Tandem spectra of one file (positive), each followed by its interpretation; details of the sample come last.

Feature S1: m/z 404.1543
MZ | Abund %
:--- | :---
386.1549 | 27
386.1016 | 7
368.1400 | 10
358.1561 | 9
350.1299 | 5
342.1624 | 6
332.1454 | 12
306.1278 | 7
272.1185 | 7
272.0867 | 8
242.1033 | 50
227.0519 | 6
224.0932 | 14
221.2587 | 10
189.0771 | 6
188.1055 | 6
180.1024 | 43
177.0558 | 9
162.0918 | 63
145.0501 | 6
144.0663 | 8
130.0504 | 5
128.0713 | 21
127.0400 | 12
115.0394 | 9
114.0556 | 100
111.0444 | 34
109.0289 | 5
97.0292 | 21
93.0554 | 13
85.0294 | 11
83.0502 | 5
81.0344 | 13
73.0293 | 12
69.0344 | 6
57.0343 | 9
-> Tentative composition C17H26NO10+. Estimated probability 0.52. Eluted at 2.1 min.
Peak formulas, by exact mass: 242.1033 C11H16NO5+ | 224.0932 C11H14NO4+ | 189.0771 C8H13O5+ | 180.1024 C10H14NO2+ | 177.0558 C10H9O3+ | 162.0918 C10H12NO+ | 145.0501 C6H9O4+ | 144.0663 C6H10NO3+ | 130.0504 C5H8NO3+ | 128.0713 C6H10NO2+ | 127.0400 C6H7O3+ | 115.0394 C5H7O3+ | 114.0556 C5H8NO2+ | 111.0444 C6H7O2+ | 109.0289 C6H5O2+ | 97.0292 C5H5O2+ | 93.0554 C3H9O3+ | 85.0294 C4H5O2+ | 83.0502 C5H7O+ | 81.0344 C5H5O+ | 73.0293 C3H5O2+ | 69.0344 C4H5O+ | 57.0343 C3H5O+

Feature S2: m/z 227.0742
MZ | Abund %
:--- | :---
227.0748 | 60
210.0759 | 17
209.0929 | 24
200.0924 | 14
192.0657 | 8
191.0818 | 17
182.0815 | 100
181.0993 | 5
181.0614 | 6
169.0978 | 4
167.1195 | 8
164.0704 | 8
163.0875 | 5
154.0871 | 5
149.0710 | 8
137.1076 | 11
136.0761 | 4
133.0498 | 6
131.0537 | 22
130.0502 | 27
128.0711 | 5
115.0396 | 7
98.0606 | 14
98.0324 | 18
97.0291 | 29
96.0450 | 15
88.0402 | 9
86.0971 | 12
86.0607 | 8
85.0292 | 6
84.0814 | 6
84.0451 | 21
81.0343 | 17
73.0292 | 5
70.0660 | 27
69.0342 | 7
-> Tentative composition C10H12NO5+. The selected precursor is its M+1 isotope peak. Estimated probability 0.75. Eluted at 2.1 min.

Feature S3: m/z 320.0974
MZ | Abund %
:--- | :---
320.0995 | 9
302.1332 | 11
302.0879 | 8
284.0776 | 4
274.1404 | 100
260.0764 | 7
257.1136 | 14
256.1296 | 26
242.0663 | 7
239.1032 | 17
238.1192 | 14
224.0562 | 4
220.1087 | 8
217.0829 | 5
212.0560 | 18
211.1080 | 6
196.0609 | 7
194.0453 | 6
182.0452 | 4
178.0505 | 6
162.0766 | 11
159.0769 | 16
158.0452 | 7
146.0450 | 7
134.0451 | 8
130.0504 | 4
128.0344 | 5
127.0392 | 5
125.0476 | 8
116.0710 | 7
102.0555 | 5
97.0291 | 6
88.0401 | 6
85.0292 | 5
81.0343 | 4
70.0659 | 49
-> Ion formula C12H18NO9+; adduct and structure open. This scan alone may not settle the call. Much of the strong signal is not assigned to this ion. Eluted at 2.1 min.

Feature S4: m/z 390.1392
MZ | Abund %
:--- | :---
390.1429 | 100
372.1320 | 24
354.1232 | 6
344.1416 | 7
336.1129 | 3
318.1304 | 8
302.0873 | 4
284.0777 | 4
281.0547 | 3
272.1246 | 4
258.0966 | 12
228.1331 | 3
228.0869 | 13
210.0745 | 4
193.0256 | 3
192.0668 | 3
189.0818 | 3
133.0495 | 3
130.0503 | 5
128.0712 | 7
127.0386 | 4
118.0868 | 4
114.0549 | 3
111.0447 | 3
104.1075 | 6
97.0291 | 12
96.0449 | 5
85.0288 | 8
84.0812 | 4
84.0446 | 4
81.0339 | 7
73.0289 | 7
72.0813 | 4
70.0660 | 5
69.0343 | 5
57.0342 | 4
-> Tentative composition C16H24NO10+. This scan alone may not settle the call. Estimated probability 0.75. Eluted at 2.1 min.
Peak formulas, by exact mass: 390.1429 C16H24NO10+ precursor | 302.0873 C12H16NO8+ | 284.0777 C12H14NO7+ | 228.0869 C10H14NO5+ | 192.0668 C10H10NO3+ | 133.0495 C5H9O4+ | 130.0503 C5H8NO3+ | 128.0712 C6H10NO2+ | 127.0386 C6H7O3+ | 118.0868 C5H12NO2+ | 114.0549 C5H8NO2+ | 111.0447 C6H7O2+ | 104.1075 C5H14NO+ | 97.0291 C5H5O2+ | 96.0449 C5H6NO+ | 85.0288 C4H5O2+ | 84.0812 C5H10N+ | 84.0446 C4H6NO+ | 81.0339 C5H5O+ | 73.0289 C3H5O2+ | 72.0813 C4H10N+ | 70.0660 C4H8N+ | 69.0343 C4H5O+ | 57.0342 C3H5O+

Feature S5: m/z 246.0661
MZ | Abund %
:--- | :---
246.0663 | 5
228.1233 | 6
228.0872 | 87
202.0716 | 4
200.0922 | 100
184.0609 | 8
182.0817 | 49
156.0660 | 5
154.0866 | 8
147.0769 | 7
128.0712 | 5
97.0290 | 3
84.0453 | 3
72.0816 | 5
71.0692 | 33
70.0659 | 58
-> Small ions: 156.0660 C7H10NO3+, 154.0866 C8H12NO2+, 70.0659 C4H8N+. No confident formula. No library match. Eluted at 2.1 min.

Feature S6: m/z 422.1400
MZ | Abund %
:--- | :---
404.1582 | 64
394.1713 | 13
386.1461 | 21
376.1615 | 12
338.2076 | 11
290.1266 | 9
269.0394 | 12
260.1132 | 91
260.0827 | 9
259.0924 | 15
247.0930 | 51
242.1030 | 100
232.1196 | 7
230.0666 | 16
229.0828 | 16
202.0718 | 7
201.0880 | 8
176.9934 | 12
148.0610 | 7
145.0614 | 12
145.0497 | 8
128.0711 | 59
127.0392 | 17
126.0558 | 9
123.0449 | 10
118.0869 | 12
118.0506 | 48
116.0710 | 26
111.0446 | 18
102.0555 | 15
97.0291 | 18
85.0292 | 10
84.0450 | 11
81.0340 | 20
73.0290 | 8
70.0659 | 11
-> Ion C15H24N3O11+, likely [M+H]+ of C15H23N3O11; structure open. Estimated probability 0.87. Eluted at 2.1 min.
Peak formulas, by exact mass: 260.1132 C11H18NO6+ | 247.0930 C9H15N2O6+ | 242.1030 C11H16NO5+ | 232.1196 C10H18NO5+ | 230.0666 C9H12NO6+ | 229.0828 C9H13N2O5+ | 202.0718 C8H12NO5+ | 201.0880 C8H13N2O4+ | 148.0610 C5H10NO4+ | 145.0614 C5H9N2O3+ | 145.0497 C6H9O4+ | 128.0711 C6H10NO2+ | 127.0392 C6H7O3+ | 126.0558 C6H8NO2+ | 123.0449 C7H7O2+ | 118.0869 C5H12NO2+ | 118.0506 C4H8NO3+ | 116.0710 C5H10NO2+ | 111.0446 C6H7O2+ | 102.0555 C4H8NO2+ | 97.0291 C5H5O2+ | 85.0292 C4H5O2+ | 84.0450 C4H6NO+ | 81.0340 C5H5O+ | 73.0290 C3H5O2+ | 70.0659 C4H8N+

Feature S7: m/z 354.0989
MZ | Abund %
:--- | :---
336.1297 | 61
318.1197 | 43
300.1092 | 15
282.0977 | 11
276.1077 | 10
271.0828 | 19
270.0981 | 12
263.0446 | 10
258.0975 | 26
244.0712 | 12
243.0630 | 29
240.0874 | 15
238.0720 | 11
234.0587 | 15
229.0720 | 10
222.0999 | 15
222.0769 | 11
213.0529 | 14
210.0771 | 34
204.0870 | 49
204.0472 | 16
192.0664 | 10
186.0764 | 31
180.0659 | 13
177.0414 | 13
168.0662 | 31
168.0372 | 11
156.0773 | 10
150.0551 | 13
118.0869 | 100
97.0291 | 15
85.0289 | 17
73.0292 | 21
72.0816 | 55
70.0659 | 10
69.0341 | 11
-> Small ions: 168.0662 C8H10NO3+, 156.0773 C6H10N3O2+, 118.0869 C5H12NO2+, 97.0291 C5H5O2+, 85.0289 C4H5O2+, 73.0292 C3H5O2+, 72.0816 C4H10N+, 70.0659 C4H8N+, 69.0341 C4H5O+. No confident formula. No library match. Eluted at 2.1 min.

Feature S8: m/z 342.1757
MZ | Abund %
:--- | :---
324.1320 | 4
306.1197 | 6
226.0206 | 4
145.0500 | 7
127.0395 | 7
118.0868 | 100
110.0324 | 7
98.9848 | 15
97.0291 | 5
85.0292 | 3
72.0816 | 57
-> Tentative composition C13H28NO9+. The call may need more than this one scan. Estimated probability 0.68. Eluted at 2.1 min.
Peak formulas, by exact mass: 145.0500 C6H9O4+ | 127.0395 C6H7O3+ | 97.0291 C5H5O2+

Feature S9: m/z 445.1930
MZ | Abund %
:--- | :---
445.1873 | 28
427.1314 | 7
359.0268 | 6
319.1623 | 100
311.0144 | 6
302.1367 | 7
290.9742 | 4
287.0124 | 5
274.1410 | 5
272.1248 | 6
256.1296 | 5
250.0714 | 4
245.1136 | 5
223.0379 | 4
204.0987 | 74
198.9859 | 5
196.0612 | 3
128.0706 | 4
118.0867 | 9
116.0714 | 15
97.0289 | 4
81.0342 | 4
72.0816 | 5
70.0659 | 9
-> Ion C18H29N4O9+, likely [M+H]+ of C18H28N4O9; structure open. Estimated probability 0.75. Eluted at 2.1 min.
Peak formulas, by exact mass: 319.1623 C12H23N4O6+ | 302.1367 C12H20N3O6+ | 274.1410 C11H20N3O5+ | 272.1248 C11H18N3O5+ | 256.1296 C11H18N3O4+ | 250.0714 C12H12NO5+ | 245.1136 C10H17N2O5+ | 204.0987 C7H14N3O4+ | 118.0867 C5H12NO2+ | 116.0714 C5H10NO2+ | 97.0289 C5H5O2+ | 81.0342 C5H5O+ | 72.0816 C4H10N+ | 70.0659 C4H8N+

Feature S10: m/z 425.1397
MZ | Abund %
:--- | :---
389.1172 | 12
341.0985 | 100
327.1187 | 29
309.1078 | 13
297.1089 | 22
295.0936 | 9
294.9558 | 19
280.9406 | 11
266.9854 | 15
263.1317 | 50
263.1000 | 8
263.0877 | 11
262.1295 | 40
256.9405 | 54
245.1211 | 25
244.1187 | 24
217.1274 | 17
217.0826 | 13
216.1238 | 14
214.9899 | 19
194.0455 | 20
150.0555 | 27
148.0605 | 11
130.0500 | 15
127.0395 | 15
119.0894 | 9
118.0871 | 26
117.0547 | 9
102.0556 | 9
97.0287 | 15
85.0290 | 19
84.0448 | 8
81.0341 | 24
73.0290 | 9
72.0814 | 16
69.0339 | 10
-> Tentative composition C16H29N2O7S2+. The call may need more than this one scan. Estimated probability 0.55. Eluted at 2.1 min.
Peak formulas, by exact mass: 297.1089 C13H17N2O6+ | 295.0936 C14H19N2OS2+ | 263.1317 C12H23O4S+ | 263.0877 C9H15N2O7+ | 262.1295 C11H20NO6+ | 245.1211 C12H21O3S+ | 244.1187 C11H18NO5+ | 217.1274 C11H21O2S+ | 217.0826 C8H13N2O5+ | 216.1238 C10H18NO4+ | 214.9899 C7H5NO5S+• | 194.0455 C9H8NO4+ | 150.0555 C8H8NO2+ | 148.0605 C5H10NO4+ | 130.0500 C5H8NO3+ | 127.0395 C6H7O3+ | 118.0871 C5H12NO2+ | 117.0547 C5H9O3+ | 102.0556 C4H8NO2+ | 97.0287 C5H5O2+ | 85.0290 C4H5O2+ | 84.0448 C4H6NO+ | 81.0341 C5H5O+ | 73.0290 C3H5O2+ | 72.0814 C4H10N+ | 69.0339 C4H5O+

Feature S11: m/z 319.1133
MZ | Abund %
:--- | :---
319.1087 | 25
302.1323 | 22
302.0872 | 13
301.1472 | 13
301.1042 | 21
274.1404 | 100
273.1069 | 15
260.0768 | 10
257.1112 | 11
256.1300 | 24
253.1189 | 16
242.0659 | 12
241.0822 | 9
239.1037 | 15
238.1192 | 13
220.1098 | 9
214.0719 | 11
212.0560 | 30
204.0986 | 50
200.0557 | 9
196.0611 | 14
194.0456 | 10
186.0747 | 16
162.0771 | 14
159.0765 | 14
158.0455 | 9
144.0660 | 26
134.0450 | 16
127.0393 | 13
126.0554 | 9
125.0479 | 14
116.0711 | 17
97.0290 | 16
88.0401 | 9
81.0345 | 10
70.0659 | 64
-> Mass differences fit H2O to 301.1042. Small ions: 162.0771 C6H12NO4+, 158.0455 C6H8NO4+, 144.0660 C6H10NO3+, 127.0393 C6H7O3+, 126.0554 C6H8NO2+, 116.0711 C5H10NO2+, 97.0290 C5H5O2+, 88.0401 C3H6NO2+, 81.0345 C5H5O+, 70.0659 C4H8N+. No confident formula. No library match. Eluted at 2.1 min.

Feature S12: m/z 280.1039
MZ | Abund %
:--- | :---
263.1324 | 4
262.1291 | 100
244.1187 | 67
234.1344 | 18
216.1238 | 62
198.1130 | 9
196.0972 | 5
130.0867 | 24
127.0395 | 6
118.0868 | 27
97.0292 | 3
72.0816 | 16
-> Small ions: 130.0867 C6H12NO2+, 127.0395 C6H7O3+, 118.0868 C5H12NO2+, 72.0816 C4H10N+. No confident formula. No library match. Eluted at 2.1 min.

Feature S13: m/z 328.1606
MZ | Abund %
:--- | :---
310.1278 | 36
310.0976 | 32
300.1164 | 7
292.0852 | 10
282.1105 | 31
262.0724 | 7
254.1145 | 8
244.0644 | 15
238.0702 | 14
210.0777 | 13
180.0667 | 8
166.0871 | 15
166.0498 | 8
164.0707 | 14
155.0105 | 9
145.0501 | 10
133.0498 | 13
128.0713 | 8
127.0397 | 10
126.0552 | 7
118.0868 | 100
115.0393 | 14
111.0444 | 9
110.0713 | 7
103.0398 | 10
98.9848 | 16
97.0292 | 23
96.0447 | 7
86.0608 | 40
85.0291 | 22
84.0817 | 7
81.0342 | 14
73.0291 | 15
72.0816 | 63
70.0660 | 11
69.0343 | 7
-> Small ions: 128.0713 C6H10NO2+, 127.0397 C6H7O3+, 126.0552 C6H8NO2+, 118.0868 C5H12NO2+, 115.0393 C5H7O3+, 111.0444 C6H7O2+, 110.0713 C5H8N3+, 103.0398 C4H7O3+, 97.0292 C5H5O2+, 96.0447 C5H6NO+, 86.0608 C4H8NO+, 85.0291 C4H5O2+, 84.0817 C5H10N+, 81.0342 C5H5O+, 73.0291 C3H5O2+, 72.0816 C4H10N+, 70.0660 C4H8N+, 69.0343 C4H5O+. Tentative formulas, best first: C12H26NO9+ 0.17. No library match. Eluted at 2.1 min.

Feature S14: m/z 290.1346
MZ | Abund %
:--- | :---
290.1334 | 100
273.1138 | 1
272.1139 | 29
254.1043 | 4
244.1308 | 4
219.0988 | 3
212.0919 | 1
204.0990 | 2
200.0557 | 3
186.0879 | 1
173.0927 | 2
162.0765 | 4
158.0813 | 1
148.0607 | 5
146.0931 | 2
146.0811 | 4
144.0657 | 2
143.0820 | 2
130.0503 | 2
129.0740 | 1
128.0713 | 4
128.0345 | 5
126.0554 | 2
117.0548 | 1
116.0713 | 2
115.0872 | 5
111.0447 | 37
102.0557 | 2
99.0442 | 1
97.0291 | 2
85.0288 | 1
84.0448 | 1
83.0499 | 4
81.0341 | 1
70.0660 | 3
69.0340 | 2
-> Mass differences fit CH2O2 to 244.1308. Small ions: 146.0931 C5H12N3O2+, 144.0657 C6H10NO3+, 143.0820 C6H11N2O2+, 130.0503 C5H8NO3+, 128.0713 C6H10NO2+, 128.0345 C5H6NO3+, 126.0554 C6H8NO2+, 116.0713 C5H10NO2+, 115.0872 C5H11N2O+, 111.0447 C6H7O2+, 102.0557 C4H8NO2+, 97.0291 C5H5O2+, 83.0499 C5H7O+, 70.0660 C4H8N+. No confident formula. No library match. Eluted at 2.1 min.

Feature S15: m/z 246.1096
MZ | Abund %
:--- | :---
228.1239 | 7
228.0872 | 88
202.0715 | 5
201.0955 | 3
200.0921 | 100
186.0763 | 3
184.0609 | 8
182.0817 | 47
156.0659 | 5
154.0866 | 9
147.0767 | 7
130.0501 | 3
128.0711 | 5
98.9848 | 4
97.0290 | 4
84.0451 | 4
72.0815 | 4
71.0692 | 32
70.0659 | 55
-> Ion formula C12H17NNaO3+; adduct and structure open. Another ion of the same compound would help confirm this. Eluted at 2.1 min.

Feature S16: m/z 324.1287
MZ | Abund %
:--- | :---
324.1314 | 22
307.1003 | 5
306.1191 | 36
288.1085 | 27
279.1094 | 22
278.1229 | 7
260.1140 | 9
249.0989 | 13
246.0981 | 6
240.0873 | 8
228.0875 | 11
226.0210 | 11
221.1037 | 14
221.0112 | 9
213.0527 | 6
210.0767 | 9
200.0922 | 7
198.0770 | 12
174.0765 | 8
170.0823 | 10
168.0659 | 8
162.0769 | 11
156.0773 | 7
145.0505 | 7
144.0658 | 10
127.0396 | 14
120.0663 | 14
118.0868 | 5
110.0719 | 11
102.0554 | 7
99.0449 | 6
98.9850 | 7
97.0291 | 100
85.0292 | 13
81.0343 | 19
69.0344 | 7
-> Ion C12H22NO9+, likely [M+H]+ of C12H21NO9; structure open. Estimated probability 0.85. Eluted at 2.1 min.
Peak formulas, by exact mass: 324.1314 C12H22NO9+ precursor | 306.1191 C12H20NO8+ | 288.1085 C12H18NO7+ | 279.1094 C11H19O8+ | 260.1140 C11H18NO6+ | 249.0989 C10H17O7+ | 246.0981 C10H16NO6+ | 240.0873 C11H14NO5+ | 228.0875 C10H14NO5+ | 226.0210 C5H8NO9+ | 221.1037 C9H17O6+ | 210.0767 C10H12NO4+ | 200.0922 C9H14NO4+ | 198.0770 C9H12NO4+ | 174.0765 C7H12NO4+ | 170.0823 C8H12NO3+ | 168.0659 C8H10NO3+ | 162.0769 C6H12NO4+ | 145.0505 C6H9O4+ | 144.0658 C6H10NO3+ | 127.0396 C6H7O3+ | 120.0663 C4H10NO3+ | 118.0868 C5H12NO2+ | 102.0554 C4H8NO2+ | 99.0449 C5H7O2+ | 97.0291 C5H5O2+ | 85.0292 C4H5O2+ | 81.0343 C5H5O+ | 69.0344 C4H5O+

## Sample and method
Source given for the study: cereal vinegar sediment (food)
MS platform: Q Exactive HF-X
Sample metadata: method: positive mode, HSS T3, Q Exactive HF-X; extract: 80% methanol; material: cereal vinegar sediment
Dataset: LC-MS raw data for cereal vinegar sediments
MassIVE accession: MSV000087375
